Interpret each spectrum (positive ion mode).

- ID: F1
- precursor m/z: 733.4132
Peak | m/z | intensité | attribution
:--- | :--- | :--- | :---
1 | 61.029 | 39 | C2H5O2+
2 | 67.055 | 50 | C5H7+
3 | 79.055 | 40 | C6H7+
4 | 81.071 | 35 | C6H9+
5 | 85.029 | 38 | C4H5O2+
6 | 93.070 | 55 | C7H9+
7 | 105.070 | 30 | C8H9+
8 | 439.194 | 80 | C20H32NaO9+
9 | 535.289 | 64 | C27H44NaO9+ (C11H18O3 lost)
10 | 733.413 | 1000 | C38H62NaO12+ (precursor)
$$$$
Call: C38H62NaO12+; most likely C38H62O12 as [M+Na]+. No structure assigned. CE 27.5.

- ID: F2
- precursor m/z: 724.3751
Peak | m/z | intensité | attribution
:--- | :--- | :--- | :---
1 | 55.055 | 223 | C4H7+
2 | 67.055 | 339 | C5H7+
3 | 79.055 | 285 | C6H7+
4 | 81.034 | 227 | C5H5O+
5 | 81.071 | 230 | C6H9+
6 | 91.055 | 221 | C7H7+
7 | 125.096 | 238 | C8H13O+
8 | 129.055 | 399 | C6H9O3+
9 | 301.165 | 1000 | C15H25O6+
10 | 527.285 | 563 | C27H43O10+ (C6H15NO6 lost)
$$$$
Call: C33H58NO16+; most likely C33H54O16 as [M+NH4]+. No structure assigned. CE 27.5.

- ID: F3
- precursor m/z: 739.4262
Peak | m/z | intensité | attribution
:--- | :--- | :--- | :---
1 | 67.055 | 794 | C5H7+
2 | 79.055 | 671 | C6H7+
3 | 81.034 | 722 | C5H5O+
4 | 81.071 | 1000 | C6H9+
5 | 91.055 | 874 | C7H7+
6 | 93.070 | 580 | C7H9+
7 | 105.070 | 693 | C8H9+
8 | 119.086 | 627 | C9H11+
9 | 211.133 | 511 | C12H19O3+
10 | 275.200 | 646 | C18H27O2+
$$$$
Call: Ion formula probably C39H63O13+. CE 27.5.

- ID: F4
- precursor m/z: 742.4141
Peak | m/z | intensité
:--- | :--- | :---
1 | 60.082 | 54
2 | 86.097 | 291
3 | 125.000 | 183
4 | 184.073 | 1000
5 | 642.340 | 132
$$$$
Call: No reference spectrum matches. Ranked ion formulas (unconfirmed): C39H61NNaO11+ (64% of fragment height); C34H65NO14P+ (70% of fragment height). CE 27.5.

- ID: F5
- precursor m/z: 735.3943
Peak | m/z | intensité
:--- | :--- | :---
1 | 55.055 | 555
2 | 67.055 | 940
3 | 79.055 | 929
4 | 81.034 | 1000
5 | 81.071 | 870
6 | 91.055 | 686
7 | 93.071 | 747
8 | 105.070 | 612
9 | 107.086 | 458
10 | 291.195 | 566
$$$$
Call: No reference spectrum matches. No formula scored well. Small ions: 107.086 C8H11+, 105.070 C8H9+, 93.071 C7H9+. CE 27.5.

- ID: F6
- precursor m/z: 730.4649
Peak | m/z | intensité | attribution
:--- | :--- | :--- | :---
1 | 60.082 | 65 | C3H10N+
2 | 71.074 | 36 | 
3 | 86.097 | 301 | C5H12N+
4 | 98.985 | 34 | 
5 | 125.000 | 201 | C2H6O4P+
6 | 184.073 | 1000 | C5H15NO4P+
7 | 730.464 | 42 | C38H69NO10P+ (precursor)
$$$$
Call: Probably PC 30:4;O2, C38H69NO10P, as [M]+. CE 27.5.

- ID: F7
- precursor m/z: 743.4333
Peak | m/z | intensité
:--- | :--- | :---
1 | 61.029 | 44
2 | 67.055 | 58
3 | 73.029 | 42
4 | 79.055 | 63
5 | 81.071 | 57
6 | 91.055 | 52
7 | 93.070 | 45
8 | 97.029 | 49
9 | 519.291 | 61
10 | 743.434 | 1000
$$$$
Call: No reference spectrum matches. No formula scored well. Small ions: 97.029 C5H5O2+, 93.070 C7H9+, 91.055 C7H7+. CE 27.5.

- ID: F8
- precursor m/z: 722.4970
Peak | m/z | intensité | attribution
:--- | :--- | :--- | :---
1 | 60.082 | 63 | C3H10N+
2 | 71.074 | 33 | 
3 | 86.097 | 287 | C5H12N+
4 | 125.000 | 187 | C2H6O4P+
5 | 184.073 | 1000 | C5H15NO4P+
6 | 722.495 | 53 | C37H73NO10P+ (precursor)
$$$$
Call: Tentatively the lipid PC 29:1;O2 (C37H72NO10P, [M+H]+). CE 27.5.

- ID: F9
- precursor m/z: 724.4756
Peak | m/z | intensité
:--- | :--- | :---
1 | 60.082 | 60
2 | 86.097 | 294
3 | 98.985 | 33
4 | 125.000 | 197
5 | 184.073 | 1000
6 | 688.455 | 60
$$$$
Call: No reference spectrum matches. Ranked ion formulas (unconfirmed): C36H71NO11P+ (83% of fragment height). Assuming C36H71NO11P+: main product ions: 688.455 C36H67NO9P+, 184.073 C5H15NO4P+, 125.000 C2H6O4P+, 86.097 C5H12N+, 60.082 C3H10N+. CE 27.5.

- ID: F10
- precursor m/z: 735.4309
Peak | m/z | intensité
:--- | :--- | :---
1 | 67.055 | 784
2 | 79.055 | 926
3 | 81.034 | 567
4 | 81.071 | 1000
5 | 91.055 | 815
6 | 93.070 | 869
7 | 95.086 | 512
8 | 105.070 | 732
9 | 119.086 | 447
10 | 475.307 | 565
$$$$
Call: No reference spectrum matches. No formula scored well. Small ions: 119.086 C9H11+, 105.070 C8H9+, 95.086 C7H11+, 93.070 C7H9+, 91.055 C7H7+. CE 27.5.

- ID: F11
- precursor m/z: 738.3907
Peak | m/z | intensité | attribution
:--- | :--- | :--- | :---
1 | 67.055 | 280 | C5H7+
2 | 81.034 | 929 | C5H5O+
3 | 81.071 | 324 | C6H9+
4 | 83.086 | 297 | C6H11+
5 | 91.055 | 400 | C7H7+
6 | 105.070 | 325 | C8H9+
7 | 133.101 | 397 | C10H13+
8 | 267.159 | 1000 | C15H23O4+
9 | 299.149 | 668 | C15H23O6+
10 | 491.264 | 872 | 
$$$$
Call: Ion formula probably C34H60NO16+. CE 27.5.

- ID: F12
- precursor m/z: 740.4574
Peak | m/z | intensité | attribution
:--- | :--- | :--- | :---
1 | 67.055 | 728 | C5H7+
2 | 79.055 | 618 | C6H7+
3 | 81.071 | 748 | C6H9+
4 | 91.055 | 372 | C7H7+
5 | 93.070 | 757 | C7H9+
6 | 95.086 | 511 | C7H11+
7 | 107.086 | 398 | C8H11+
8 | 283.154 | 964 | C15H23O5+
9 | 335.258 | 1000 | C21H35O3+
10 | 543.368 | 715 | C33H51O6+ (C6H15NO6 lost)
$$$$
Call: Ion formula probably C39H66NO12+. CE 27.5.

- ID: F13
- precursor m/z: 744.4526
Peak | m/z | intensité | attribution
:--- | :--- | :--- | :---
1 | 67.055 | 643 | C5H7+
2 | 79.055 | 543 | C6H7+
3 | 81.071 | 525 | C6H9+
4 | 91.055 | 327 | C7H7+
5 | 93.071 | 642 | C7H9+
6 | 107.086 | 409 | C8H11+
7 | 135.117 | 434 | C10H15+
8 | 184.073 | 295 | C9H12O4+•
9 | 255.159 | 629 | C14H23O4+
10 | 449.290 | 1000 | C26H41O6+
$$$$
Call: Ion formula probably C38H66NO13+. CE 27.5.

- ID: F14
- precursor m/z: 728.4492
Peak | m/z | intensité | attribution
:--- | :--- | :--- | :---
1 | 60.082 | 62 | C3H10N+
2 | 71.074 | 34 | 
3 | 86.097 | 306 | C5H12N+
4 | 98.985 | 37 | 
5 | 125.000 | 204 | C2H6O4P+
6 | 184.073 | 1000 | C5H15NO4P+
7 | 728.450 | 38 | C38H67NO10P+ (precursor)
$$$$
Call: Tentatively the lipid PS 32:4 (C38H66NO10P, [M+H]+). CE 27.5.

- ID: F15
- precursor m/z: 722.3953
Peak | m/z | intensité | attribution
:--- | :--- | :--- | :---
1 | 79.055 | 261 | C6H7+
2 | 81.034 | 556 | C5H5O+
3 | 81.071 | 273 | C6H9+
4 | 93.070 | 245 | C7H9+
5 | 135.117 | 257 | C10H15+
6 | 163.112 | 361 | C11H15O+
7 | 227.128 | 351 | C12H19O4+
8 | 267.159 | 927 | C15H23O4+
9 | 283.154 | 532 | C15H23O5+
10 | 475.269 | 1000 | 
$$$$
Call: Ion formula probably C34H60NO15+. CE 27.5.

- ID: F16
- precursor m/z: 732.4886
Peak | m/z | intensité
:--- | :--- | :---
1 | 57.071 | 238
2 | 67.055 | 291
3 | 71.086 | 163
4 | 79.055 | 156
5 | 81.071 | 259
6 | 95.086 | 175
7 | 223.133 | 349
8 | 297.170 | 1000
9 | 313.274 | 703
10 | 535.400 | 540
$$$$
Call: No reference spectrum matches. Ranked ion formulas (unconfirmed): C38H70NO12+ (57% of fragment height). Small ions: 95.086 C7H11+. CE 27.5.

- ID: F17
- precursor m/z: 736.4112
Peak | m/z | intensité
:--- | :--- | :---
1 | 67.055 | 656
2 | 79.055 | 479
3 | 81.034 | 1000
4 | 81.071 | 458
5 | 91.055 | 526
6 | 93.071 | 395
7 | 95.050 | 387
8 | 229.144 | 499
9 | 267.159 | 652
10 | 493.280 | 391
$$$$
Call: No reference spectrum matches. No formula scored well. Small ions: 95.050 C6H7O+, 91.055 C7H7+. CE 27.5.

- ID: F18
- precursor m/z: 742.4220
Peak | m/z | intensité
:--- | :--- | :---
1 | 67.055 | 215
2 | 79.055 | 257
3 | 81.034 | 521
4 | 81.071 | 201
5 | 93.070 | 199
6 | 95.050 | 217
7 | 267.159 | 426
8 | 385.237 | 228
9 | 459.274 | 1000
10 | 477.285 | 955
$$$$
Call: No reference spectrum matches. No formula scored well. Small ions: 95.050 C6H7O+, 93.070 C7H9+. CE 27.5.

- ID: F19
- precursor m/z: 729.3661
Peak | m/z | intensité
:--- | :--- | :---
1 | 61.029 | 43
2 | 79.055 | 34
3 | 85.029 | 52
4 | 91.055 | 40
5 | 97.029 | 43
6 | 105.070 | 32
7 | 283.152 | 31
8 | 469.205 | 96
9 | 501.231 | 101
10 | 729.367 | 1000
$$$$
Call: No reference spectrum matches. Ranked ion formulas (unconfirmed): C34H58NaO15+ (64% of fragment height). Small ions: 105.070 C8H9+, 97.029 C5H5O2+, 91.055 C7H7+, 85.029 C4H5O2+. CE 27.5.

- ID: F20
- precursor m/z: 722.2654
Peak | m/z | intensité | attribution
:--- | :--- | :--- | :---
1 | 99.045 | 46 | C5H7O2+
2 | 105.070 | 37 | 
3 | 109.029 | 65 | C6H5O2+
4 | 127.039 | 68 | C6H7O3+
5 | 132.045 | 59 | C8H6NO+
6 | 133.065 | 52 | C9H9O+
7 | 137.060 | 95 | C8H9O2+
8 | 165.091 | 35 | 
9 | 178.050 | 1000 | C9H8NO3+
10 | 365.160 | 64 | C19H25O7+
$$$$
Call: Ion formula probably C34H44NO16+. CE 27.5.

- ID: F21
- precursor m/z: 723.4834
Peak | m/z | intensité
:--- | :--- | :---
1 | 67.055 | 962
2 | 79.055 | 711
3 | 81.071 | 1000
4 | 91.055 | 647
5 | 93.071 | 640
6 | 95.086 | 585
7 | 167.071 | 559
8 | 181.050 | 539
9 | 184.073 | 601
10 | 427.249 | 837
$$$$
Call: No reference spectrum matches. No formula scored well. Small ions: 167.071 C9H11O3+, 95.086 C7H11+, 93.071 C7H9+, 91.055 C7H7+. CE 27.5.

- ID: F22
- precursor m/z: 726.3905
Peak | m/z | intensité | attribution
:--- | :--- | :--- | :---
1 | 67.055 | 901 | C5H7+
2 | 79.055 | 577 | C6H7+
3 | 81.034 | 1000 | C5H5O+
4 | 91.055 | 561 | C7H7+
5 | 109.102 | 646 | C8H13+
6 | 193.122 | 747 | C12H17O2+
7 | 211.133 | 978 | C12H19O3+
8 | 229.144 | 729 | C12H21O4+
9 | 267.159 | 559 | C15H23O4+
10 | 285.170 | 733 | C15H25O5+
$$$$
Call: Ion formula probably C33H60NO16+. CE 27.5.

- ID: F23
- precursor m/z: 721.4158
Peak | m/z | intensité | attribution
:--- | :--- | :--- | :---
1 | 55.055 | 556 | C4H7+
2 | 67.055 | 751 | C5H7+
3 | 79.055 | 789 | C6H7+
4 | 81.034 | 1000 | C5H5O+
5 | 81.071 | 797 | C6H9+
6 | 91.055 | 784 | C7H7+
7 | 93.070 | 624 | C7H9+
8 | 105.070 | 747 | C8H9+
9 | 275.201 | 915 | C18H27O2+
10 | 349.238 | 574 | C21H33O4+
$$$$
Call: C39H61O12+; most likely C39H60O12 as [M+H]+. No structure assigned. CE 27.5.

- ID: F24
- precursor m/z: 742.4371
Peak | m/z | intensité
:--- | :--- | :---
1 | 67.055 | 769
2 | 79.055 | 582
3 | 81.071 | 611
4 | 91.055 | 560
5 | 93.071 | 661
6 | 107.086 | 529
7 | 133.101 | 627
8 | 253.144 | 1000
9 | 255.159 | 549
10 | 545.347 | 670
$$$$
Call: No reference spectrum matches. No formula scored well. Small ions: 133.101 C10H13+, 107.086 C8H11+, 91.055 C7H7+. CE 27.5.

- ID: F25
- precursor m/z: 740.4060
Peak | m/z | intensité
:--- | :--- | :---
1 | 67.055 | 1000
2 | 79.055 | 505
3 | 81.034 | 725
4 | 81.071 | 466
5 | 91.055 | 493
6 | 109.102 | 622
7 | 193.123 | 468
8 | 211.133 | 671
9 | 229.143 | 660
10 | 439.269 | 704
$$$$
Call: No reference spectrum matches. No formula scored well. Small ions: 109.102 C8H13+, 91.055 C7H7+. CE 27.5.

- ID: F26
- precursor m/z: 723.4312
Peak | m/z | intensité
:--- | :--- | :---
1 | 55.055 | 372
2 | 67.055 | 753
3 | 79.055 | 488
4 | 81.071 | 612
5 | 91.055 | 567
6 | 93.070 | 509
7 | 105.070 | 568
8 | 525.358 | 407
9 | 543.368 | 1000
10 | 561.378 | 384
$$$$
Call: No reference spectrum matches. No formula scored well. Precursor loses C6H10O5 to 561.378, C6H12O6 to 543.368. Small ions: 105.070 C8H9+, 93.070 C7H9+. CE 27.5.

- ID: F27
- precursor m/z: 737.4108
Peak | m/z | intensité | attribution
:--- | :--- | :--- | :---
1 | 55.055 | 687 | C4H7+
2 | 67.055 | 946 | C5H7+
3 | 79.055 | 852 | C6H7+
4 | 81.034 | 1000 | C5H5O+
5 | 81.071 | 855 | C6H9+
6 | 91.055 | 742 | C7H7+
7 | 93.071 | 659 | C7H9+
8 | 105.070 | 610 | C8H9+
9 | 211.133 | 569 | C12H19O3+
10 | 291.195 | 874 | C18H27O3+
$$$$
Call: Ion formula probably C39H61O13+. CE 27.5.

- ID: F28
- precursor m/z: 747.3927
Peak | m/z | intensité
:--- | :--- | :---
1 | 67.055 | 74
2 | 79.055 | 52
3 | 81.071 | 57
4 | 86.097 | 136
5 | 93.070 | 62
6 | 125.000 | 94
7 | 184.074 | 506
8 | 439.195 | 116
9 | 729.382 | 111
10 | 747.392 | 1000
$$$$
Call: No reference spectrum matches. No formula scored well. Precursor loses H2O to 729.382. Small ions: 93.070 C7H9+. CE 27.5.

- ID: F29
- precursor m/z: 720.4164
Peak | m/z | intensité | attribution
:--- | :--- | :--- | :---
1 | 67.055 | 235 | C5H7+
2 | 79.055 | 359 | C6H7+
3 | 81.034 | 500 | C5H5O+
4 | 81.071 | 231 | C6H9+
5 | 91.055 | 310 | C7H7+
6 | 93.070 | 315 | C7H9+
7 | 105.070 | 253 | C8H9+
8 | 267.159 | 371 | C15H23O4+
9 | 281.175 | 399 | C16H25O4+
10 | 473.290 | 1000 | 
$$$$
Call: Ion formula probably C35H62NO14+. CE 27.5.

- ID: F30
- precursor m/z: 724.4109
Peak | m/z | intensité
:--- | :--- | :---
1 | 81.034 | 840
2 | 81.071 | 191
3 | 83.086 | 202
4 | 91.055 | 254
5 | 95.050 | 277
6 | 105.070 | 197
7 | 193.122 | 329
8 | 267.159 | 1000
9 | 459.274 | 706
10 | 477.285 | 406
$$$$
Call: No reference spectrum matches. Ranked ion formulas (unconfirmed): C38H64NO8P2+ (88% of fragment height). Small ions: 105.070 C8H9+, 95.050 C6H7O+, 91.055 C7H7+, 83.086 C6H11+. CE 27.5.

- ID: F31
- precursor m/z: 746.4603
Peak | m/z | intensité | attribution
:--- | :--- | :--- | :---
1 | 60.082 | 62 | C3H10N+
2 | 71.074 | 40 | 
3 | 86.097 | 311 | C5H12N+
4 | 98.985 | 34 | 
5 | 125.000 | 214 | C2H6O4P+
6 | 184.073 | 1000 | C5H15NO4P+
7 | 728.449 | 75 | C38H67NO10P+ (H2O lost)
$$$$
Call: Tentatively the lipid PC 30:4;O3 (C38H68NO11P, [M+H]+). CE 27.5.

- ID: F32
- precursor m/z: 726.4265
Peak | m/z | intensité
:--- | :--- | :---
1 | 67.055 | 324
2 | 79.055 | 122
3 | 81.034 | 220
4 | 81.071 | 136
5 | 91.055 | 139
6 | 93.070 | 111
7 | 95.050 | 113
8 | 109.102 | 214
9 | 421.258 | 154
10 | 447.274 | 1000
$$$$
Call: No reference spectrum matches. No formula scored well. Small ions: 109.102 C8H13+, 95.050 C6H7O+, 93.070 C7H9+, 91.055 C7H7+. CE 27.5.

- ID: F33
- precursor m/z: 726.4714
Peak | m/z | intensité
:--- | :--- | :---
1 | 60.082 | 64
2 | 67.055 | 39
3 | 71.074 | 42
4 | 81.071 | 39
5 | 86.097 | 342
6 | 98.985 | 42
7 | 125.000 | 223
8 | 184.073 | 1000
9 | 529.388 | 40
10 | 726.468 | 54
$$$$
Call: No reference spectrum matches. Ranked ion formulas (unconfirmed): C39H69NO9P+ (80% of fragment height). Small ions: 86.097 C5H12N+. CE 27.5.

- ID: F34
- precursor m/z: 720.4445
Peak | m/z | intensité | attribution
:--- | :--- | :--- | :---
1 | 60.082 | 63 | C3H10N+
2 | 71.074 | 32 | 
3 | 86.097 | 311 | C5H12N+
4 | 125.000 | 206 | C2H6O4P+
5 | 184.073 | 1000 | C5H15NO4P+
6 | 720.445 | 50 | C36H67NO11P+ (precursor)
$$$$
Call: Probably PC 28:3;O3, C36H66NO11P, as [M+H]+. CE 27.5.

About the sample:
Source given for the study: Syzygium hancei
MS platform: Q Exactive
Dataset: Reference metabolome of Syzygium hancei, several tissues, redundant spectra removed
